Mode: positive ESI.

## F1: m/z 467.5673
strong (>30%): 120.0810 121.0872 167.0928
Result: Low-mass fragments fit 167.0928 C7H11N4O+, 120.0810 C8H10N+. Possible markers: 120.0810 (phenylalanine immonium). No confident formula. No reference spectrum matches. Observed at 8.3 min.

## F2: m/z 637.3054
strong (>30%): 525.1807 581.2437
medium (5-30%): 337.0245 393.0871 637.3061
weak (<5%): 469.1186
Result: Ion formula probably C33H51O8P2+. Another ion of the same compound would help confirm this. Observed at 7.9 min.
Fragment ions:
  337.0245: C11H15O8P2+
  393.0871: C15H23O8P2+
  469.1186: C21H27O8P2+
  525.1807: C25H35O8P2+
  581.2437: C29H43O8P2+ loss of C4H8
  637.3061: precursor

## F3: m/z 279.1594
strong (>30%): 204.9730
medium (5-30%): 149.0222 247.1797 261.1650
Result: Ion formula C16H23O4+; adduct and structure open. A better scan would help confirm this. Much of the strong signal is not assigned to this ion. Observed at 6.8 min.

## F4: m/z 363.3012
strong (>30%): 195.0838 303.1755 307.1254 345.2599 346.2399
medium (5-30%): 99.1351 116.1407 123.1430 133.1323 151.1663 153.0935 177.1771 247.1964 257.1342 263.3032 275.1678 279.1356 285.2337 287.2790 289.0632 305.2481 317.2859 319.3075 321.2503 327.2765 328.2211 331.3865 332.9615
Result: Ion formula probably C22H39N2O2+. A better scan would help confirm this. Much of the strong signal is not assigned to this ion. Observed at 6.8 min.

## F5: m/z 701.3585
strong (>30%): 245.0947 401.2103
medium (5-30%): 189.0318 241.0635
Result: Ion formula probably C35H59O10P2+. Observed at 8.4 min.
Fragment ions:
  189.0318: C7H10O4P+
  241.0635: C11H14O4P+
  245.0947: C11H18O4P+
  401.2103: C20H34O6P+

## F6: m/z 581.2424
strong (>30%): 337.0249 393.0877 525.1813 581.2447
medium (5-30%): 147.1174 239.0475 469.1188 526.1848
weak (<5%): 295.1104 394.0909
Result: Neutral losses: C4H8 to 525.1813. Low-mass fragments fit 147.1174 C11H15+. No confident formula. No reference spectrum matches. Observed at 7.8 min.

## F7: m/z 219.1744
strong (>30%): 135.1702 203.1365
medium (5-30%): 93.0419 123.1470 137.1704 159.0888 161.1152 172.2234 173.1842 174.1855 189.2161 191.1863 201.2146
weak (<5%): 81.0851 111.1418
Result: Ion formula probably C15H23O+. A better scan would help confirm this. Much of the strong signal is not assigned to this ion. Observed at 8.2 min.

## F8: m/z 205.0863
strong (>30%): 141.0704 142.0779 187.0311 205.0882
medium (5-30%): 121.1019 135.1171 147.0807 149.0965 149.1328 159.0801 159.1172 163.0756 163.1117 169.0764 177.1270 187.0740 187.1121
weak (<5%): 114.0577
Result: Ion formula probably C12H13O3+. Observed at 7.5 min.

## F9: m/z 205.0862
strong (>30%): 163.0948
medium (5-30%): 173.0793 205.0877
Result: Ion formula probably C12H13O3+. A better scan would help confirm this. Much of the strong signal is not assigned to this ion. Observed at 8.4 min.

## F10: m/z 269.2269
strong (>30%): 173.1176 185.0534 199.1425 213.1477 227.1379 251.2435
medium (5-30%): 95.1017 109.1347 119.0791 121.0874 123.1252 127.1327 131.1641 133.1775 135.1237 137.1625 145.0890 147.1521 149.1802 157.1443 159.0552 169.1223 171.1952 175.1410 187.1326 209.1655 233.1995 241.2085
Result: Ion formula probably C20H29+. A better scan would help confirm this. Much of the strong signal is not assigned to this ion. Observed at 6.8 min.

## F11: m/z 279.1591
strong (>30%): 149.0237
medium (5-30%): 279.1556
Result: Tentatively Dibutyl phthalate, CCCCOC(=O)c1ccccc1C(=O)OCCCC or a related isomer (C16H22O4, [M+H]+). Class: Benzene and substituted derivatives. Observed at 7.3 min.
Fragment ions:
  149.0237: C8H5O3+
Possible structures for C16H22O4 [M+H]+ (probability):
  Dibutyl phthalate, CCCCOC(=O)c1ccccc1C(=O)OCCCC, p=0.52
  Diisobutyl phthalate, CC(C)COC(=O)c1ccccc1C(=O)OCC(C)C, p=0.07
  MEHP, CCCCC(CC)COC(=O)c1ccccc1C(=O)O, p=0.05
  something else, p=0.36

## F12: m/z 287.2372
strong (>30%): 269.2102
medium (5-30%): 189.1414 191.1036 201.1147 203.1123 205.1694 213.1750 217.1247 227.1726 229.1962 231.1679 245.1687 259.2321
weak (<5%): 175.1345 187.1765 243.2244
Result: Ion formula C20H31O+; adduct and structure open. A better scan would help confirm this. Much of the strong signal is not assigned to this ion. Observed at 7.2 min.

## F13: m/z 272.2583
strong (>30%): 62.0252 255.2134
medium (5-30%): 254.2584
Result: Ion formula C16H34NO2+; adduct and structure open. Much of the strong signal is not assigned to this ion. Observed at 7.2 min.

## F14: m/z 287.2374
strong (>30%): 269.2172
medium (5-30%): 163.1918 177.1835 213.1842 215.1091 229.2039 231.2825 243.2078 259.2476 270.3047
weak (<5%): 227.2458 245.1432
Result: Ion formula probably C20H31O+. A better scan would help confirm this. Much of the strong signal is not assigned to this ion. Observed at 7.7 min.

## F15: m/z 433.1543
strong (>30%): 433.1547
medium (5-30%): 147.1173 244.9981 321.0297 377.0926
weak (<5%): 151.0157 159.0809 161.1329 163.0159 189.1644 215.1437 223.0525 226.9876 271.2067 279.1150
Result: Neutral losses: C4H8 to 377.0926. Low-mass fragments fit 161.1329 C12H17+, 147.1173 C11H15+. Ranked ion formulas (unconfirmed): C19H31O7P2+ 0.44; C24H27NaO4P+ 0.11. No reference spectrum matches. Observed at 7.4 min.

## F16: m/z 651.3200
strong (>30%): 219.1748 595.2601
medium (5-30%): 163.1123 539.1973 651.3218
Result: Ranked ion formulas (unconfirmed): C28H52NaO15+ 0.75. If right, neutral C28H52O15, [M+Na]+. Under C28H52NaO15+: assigned ions: 595.2601 C24H44NaO15+, 539.1973 C20H36NaO15+, 219.1748 C15H23O+, 163.1123 C11H15O+. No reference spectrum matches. Observed at 7.1 min.

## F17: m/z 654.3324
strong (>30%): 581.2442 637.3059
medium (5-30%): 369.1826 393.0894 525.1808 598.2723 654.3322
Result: Ion formula probably C33H54NO8P2+. Observed at 7.8 min.
Fragment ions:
  369.1826: C19H30O5P+
  525.1808: C25H35O8P2+
  581.2442: C29H43O8P2+ loss of C4H11N
  598.2723: C29H46NO8P2+ loss of C4H8
  637.3059: C33H51O8P2+ loss of NH3
  654.3322: precursor
Possible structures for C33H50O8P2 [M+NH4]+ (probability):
  CC(C)(C)c1ccc(OP2(=O)OCC3(CO2)COP(=O)(Oc2ccc(C(C)(C)C)cc2C(C)(C)C)OC3)c(C(C)(C)C)c1, p=0.33
  something else, p=0.67

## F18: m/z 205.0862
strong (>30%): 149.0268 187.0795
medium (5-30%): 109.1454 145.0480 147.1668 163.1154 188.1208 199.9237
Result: Ion formula C12H13O3+; adduct and structure open. A better scan would help confirm this. Much of the strong signal is not assigned to this ion. Observed at 6.8 min.

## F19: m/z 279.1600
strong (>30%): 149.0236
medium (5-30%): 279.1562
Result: Likely formula C16H22O4 ([M+H]+, ion C16H23O4+). A better scan would help confirm this. Observed at 8.2 min.
Fragment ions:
  149.0236: C8H5O3+
Possible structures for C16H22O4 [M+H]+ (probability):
  Dibutyl phthalate, CCCCOC(=O)c1ccccc1C(=O)OCCCC, p=0.28
  Diisobutyl phthalate, CC(C)COC(=O)c1ccccc1C(=O)OCC(C)C, p=0.06
  Octyl hydrogen phthalate, CCCCCCCCOC(=O)c1ccccc1C(=O)O, p=0.05
  something else, p=0.61

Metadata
Mass spectrometer: LTQ Velos ETD
Method: lipidomics LC-MS/MS positive mode
Run type: pooled QC
Dataset: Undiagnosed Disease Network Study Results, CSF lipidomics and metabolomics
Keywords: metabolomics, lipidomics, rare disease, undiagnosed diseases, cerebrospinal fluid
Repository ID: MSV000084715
